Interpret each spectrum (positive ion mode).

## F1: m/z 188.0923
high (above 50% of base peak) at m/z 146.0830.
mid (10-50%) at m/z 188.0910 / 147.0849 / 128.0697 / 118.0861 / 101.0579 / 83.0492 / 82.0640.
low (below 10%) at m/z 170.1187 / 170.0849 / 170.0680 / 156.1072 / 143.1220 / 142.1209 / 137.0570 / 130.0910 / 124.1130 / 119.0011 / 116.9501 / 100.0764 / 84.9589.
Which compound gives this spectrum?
Composition C8H14NO4+; not identified further. A better scan would help confirm this. Some main peaks are unassigned, so the spectrum may be mixed. RT 0.6 min.

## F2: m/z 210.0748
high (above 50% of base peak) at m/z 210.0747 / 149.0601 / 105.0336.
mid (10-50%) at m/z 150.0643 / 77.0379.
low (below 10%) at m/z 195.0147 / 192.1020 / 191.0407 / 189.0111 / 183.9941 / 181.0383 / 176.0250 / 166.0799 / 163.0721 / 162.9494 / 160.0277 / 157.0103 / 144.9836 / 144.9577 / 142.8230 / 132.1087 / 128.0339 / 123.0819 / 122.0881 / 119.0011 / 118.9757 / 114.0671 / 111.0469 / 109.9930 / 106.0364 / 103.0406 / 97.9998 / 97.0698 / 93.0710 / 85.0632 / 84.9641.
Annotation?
Ion formula probably C8H13NNaO4+. This ion alone may not settle the call. RT 0.6 min.

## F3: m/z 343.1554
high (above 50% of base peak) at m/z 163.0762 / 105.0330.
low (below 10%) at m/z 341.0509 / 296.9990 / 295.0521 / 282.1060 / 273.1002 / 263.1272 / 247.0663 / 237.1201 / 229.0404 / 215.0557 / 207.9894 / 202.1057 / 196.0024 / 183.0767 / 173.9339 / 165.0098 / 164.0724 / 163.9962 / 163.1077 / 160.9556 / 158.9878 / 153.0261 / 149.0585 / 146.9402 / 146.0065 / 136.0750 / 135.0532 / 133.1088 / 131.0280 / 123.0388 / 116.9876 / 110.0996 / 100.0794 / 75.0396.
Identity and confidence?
[M+H]+ of C20H22O5; probably Di(propylene glycol) dibenzoate, CC(COCC(C)OC(=O)c1ccccc1)OC(=O)c1ccccc1 or a near isomer. RT 0.7 min.
Chance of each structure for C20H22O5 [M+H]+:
  Di(propylene glycol) dibenzoate, CC(COCC(C)OC(=O)c1ccccc1)OC(=O)c1ccccc1: 0.41
  2-(2-benzoyloxypropoxy)propyl benzoate, CC(COC(=O)c1ccccc1)OCC(C)OC(=O)c1ccccc1: 0.23
  3-(3-benzoyloxypropoxy)propyl benzoate, O=C(OCCCOCCCOC(=O)c1ccccc1)c1ccccc1: 0.09
  3-(2-benzoyloxypropoxy)propyl benzoate, CC(COCCCOC(=O)c1ccccc1)OC(=O)c1ccccc1: 0.03
  other: 0.24
Fragment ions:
  105.0330 C7H5O+
  163.0762 C10H11O2+
  263.1272 C15H19O4+

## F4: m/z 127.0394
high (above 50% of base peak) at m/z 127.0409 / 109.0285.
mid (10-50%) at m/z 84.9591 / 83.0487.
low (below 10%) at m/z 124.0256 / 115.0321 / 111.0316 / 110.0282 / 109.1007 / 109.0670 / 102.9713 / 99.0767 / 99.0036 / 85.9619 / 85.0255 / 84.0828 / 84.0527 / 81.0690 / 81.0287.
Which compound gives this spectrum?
Mass differences fit H2O to 109.0285, CO2 to 83.0487. Fragments with one fitting formula: 109.0285 C6H5O2+. No formula scored well. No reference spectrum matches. RT 0.6 min.

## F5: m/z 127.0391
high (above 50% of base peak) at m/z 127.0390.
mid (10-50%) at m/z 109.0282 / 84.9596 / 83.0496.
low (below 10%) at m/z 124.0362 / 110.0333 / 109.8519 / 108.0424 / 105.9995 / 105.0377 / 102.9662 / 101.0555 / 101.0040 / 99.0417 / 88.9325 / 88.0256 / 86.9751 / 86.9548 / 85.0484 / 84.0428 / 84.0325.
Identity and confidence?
Composition C6H7O3+; not identified further. A better scan would help confirm this. RT 0.6 min.
Fragment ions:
  83.0496 C5H7O+
  109.0282 C6H5O2+
  127.0390 C6H7O3+ precursor

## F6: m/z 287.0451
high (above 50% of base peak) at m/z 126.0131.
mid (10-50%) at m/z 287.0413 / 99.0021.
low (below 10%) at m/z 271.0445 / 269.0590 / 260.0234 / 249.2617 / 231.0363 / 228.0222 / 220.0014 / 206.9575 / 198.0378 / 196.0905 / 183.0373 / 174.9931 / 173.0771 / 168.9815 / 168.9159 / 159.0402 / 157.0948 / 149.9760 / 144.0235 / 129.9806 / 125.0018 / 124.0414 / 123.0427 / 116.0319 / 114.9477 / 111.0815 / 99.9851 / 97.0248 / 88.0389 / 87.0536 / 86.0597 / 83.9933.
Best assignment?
C9H11N4O5S+; most likely C9H10N4O5S as [M+H]+. No structure assigned. RT 0.6 min.
Chance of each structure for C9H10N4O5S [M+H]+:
  CON=C(C(=O)NC(=CO)C(=O)O)c1csc(N)n1: 0.06
  Nc1nc(C(=NOCC(=O)O)C(=O)NCC=O)cs1: 0.05
  other: 0.89
Fragment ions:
  99.0021 C3H3N2S+
  99.9851 C3H2NOS+
  126.0131 C4H4N3S+
  144.0235 C4H6N3OS+

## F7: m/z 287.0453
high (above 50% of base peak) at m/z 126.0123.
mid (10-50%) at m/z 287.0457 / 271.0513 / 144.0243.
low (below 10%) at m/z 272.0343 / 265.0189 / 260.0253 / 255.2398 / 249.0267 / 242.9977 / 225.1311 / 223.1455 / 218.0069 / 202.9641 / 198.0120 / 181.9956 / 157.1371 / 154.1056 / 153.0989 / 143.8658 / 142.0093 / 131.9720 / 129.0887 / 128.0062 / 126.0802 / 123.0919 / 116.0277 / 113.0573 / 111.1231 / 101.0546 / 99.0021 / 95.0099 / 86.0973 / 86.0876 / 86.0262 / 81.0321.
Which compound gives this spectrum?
Ion formula probably C9H11N4O5S+. RT 0.6 min.
Fragment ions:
  99.0021 C3H3N2S+
  116.0277 C3H6N3S+
  123.0919 C7H11N2+
  126.0123 C4H4N3S+
  287.0457 C9H11N4O5S+ precursor

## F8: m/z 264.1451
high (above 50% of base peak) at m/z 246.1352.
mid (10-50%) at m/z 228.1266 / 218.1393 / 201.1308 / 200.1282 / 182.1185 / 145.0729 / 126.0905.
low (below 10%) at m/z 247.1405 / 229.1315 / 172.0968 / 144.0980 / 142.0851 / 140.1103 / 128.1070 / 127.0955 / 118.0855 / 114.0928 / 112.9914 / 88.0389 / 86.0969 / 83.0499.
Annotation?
C11H22NO6+; most likely C11H21NO6 as [M+H]+. No structure assigned. RT 0.6 min.

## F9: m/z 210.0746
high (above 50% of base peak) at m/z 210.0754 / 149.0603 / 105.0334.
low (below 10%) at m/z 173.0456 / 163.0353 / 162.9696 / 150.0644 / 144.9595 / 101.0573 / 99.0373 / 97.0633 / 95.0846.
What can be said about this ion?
Composition C8H13NNaO4+; not identified further. This ion alone may not settle the call. RT 0.6 min.

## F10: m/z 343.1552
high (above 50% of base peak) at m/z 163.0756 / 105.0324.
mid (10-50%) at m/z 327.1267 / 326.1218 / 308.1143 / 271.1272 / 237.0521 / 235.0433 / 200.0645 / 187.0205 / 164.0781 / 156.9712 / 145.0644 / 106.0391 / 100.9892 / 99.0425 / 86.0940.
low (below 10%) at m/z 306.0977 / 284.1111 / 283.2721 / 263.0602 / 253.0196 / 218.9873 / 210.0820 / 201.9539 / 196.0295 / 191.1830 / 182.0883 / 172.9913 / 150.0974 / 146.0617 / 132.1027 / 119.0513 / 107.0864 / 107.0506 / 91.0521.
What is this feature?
[M+H]+ of C20H22O5; probably Di(propylene glycol) dibenzoate, CC(COCC(C)OC(=O)c1ccccc1)OC(=O)c1ccccc1 or a near isomer. RT 0.7 min.

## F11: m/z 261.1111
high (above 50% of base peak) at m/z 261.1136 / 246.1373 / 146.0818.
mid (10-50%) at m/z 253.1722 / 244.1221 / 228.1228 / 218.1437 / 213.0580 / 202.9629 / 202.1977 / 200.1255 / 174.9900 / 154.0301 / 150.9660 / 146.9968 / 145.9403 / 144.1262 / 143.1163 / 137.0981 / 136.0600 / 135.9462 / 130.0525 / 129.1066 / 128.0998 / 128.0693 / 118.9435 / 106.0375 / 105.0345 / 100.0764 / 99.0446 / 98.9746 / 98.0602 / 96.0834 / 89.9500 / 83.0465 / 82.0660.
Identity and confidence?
Fragments with one fitting formula: 100.0764 C5H10NO+, 99.0446 C5H7O2+, 98.0602 C5H8NO+. No formula scored well. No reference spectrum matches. RT 0.7 min.

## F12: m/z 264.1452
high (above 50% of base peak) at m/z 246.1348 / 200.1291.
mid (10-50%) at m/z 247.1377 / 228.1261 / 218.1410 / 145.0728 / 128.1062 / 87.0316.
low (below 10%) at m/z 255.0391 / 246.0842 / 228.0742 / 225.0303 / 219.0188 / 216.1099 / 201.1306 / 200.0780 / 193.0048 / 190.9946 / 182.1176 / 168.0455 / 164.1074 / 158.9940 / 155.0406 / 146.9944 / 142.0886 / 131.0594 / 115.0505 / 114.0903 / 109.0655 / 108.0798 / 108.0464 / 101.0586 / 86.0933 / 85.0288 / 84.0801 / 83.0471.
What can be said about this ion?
C11H22NO6+; most likely C11H21NO6 as [M+H]+. No structure assigned. A better scan would help confirm this. RT 0.5 min.
Fragment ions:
  84.0801 C5H10N+
  85.0288 C4H5O2+
  109.0655 C7H9O+
  128.1062 C7H14NO+
  164.1074 C10H14NO+
  182.1176 C10H16NO2+
  200.1291 C10H18NO3+
  246.1348 C11H20NO5+

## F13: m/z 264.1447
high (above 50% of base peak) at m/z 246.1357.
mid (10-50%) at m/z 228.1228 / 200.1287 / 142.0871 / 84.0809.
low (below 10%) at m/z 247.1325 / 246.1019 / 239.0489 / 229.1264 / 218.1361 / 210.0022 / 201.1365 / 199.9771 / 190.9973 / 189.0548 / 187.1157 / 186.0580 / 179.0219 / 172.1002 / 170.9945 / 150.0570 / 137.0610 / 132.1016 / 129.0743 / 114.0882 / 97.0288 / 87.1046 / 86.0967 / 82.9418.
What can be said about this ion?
Composition C11H22NO6+; not identified further. A better scan would help confirm this. RT 0.5 min.

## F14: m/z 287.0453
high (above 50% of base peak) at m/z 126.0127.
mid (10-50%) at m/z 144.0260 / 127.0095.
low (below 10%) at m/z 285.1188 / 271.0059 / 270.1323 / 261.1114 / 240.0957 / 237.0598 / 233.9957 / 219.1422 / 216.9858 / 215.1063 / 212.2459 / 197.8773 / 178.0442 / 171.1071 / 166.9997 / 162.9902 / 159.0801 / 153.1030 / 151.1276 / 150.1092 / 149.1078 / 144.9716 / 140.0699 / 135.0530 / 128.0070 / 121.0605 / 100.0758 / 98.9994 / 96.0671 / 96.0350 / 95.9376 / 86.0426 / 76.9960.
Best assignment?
C9H11N4O5S+; most likely C9H10N4O5S as [M+H]+. No structure assigned. A better scan would help confirm this. RT 0.6 min.
Fragment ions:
  126.0127 C4H4N3S+
  127.0095 C5H5NOS+•
  178.0442 C8H8N3S+

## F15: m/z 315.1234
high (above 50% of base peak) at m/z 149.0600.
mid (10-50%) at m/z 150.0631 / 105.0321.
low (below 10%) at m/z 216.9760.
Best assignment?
[M+H]+ of C18H18O5, probably Diethylene glycol dibenzoate, O=C(OCCOCCOC(=O)c1ccccc1)c1ccccc1. A better scan would help confirm this. RT 0.6 min.
Chance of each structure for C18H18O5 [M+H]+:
  Diethylene glycol dibenzoate, O=C(OCCOCCOC(=O)c1ccccc1)c1ccccc1: 0.87
  other: 0.13
Fragment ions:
  149.0600 C9H9O2+

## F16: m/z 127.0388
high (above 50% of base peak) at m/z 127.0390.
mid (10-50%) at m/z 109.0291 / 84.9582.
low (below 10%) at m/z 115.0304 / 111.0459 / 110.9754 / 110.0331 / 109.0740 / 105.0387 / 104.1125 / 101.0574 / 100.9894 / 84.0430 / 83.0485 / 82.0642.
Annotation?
Composition C6H7O3+; not identified further. A better scan would help confirm this. RT 0.6 min.

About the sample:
Species: Homo sapiens
Instrument: maXis
Extract: 90% ethanol
Clinical group: rotavirus vaccine responder
Treatment: antibiotic use: <1 week
Material: stool
Cesarean delivery: Yes
Dataset: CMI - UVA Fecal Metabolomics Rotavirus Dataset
Keywords: CMI, GNPS, Fecal, Metabolomics
